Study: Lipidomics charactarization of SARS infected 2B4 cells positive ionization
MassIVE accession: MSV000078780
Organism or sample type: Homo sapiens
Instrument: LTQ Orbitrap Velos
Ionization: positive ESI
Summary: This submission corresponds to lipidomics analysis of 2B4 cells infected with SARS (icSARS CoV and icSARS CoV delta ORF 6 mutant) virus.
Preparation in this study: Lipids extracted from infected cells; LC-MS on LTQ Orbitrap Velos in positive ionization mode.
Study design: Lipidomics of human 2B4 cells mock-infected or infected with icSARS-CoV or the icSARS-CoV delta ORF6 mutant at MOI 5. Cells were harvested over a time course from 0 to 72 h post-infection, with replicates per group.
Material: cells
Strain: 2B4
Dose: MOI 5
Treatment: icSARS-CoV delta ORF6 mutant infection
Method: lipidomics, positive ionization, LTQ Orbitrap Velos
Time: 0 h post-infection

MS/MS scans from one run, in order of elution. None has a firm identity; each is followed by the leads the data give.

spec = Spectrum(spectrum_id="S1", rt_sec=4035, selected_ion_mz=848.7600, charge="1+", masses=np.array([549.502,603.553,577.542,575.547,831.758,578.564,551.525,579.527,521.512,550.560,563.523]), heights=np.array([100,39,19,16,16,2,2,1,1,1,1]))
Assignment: The ion is C53H102NO6+. This scan alone may not settle the call. Much of the strong signal is not assigned to this ion.

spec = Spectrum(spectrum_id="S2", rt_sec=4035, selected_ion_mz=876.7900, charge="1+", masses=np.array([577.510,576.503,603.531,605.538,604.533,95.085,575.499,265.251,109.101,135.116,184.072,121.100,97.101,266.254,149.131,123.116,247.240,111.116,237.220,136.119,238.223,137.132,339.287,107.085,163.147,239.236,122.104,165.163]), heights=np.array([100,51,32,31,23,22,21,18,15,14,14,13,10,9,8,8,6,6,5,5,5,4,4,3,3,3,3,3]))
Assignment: The ion is C55H106NO6+.

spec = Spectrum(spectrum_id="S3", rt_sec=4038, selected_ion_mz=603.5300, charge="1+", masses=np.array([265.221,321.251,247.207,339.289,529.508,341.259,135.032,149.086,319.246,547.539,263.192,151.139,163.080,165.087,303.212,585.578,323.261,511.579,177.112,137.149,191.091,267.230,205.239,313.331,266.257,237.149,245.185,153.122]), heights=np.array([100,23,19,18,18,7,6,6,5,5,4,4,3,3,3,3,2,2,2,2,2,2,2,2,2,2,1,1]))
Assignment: Tentative composition C39H71O4+. This scan alone may not settle the call.
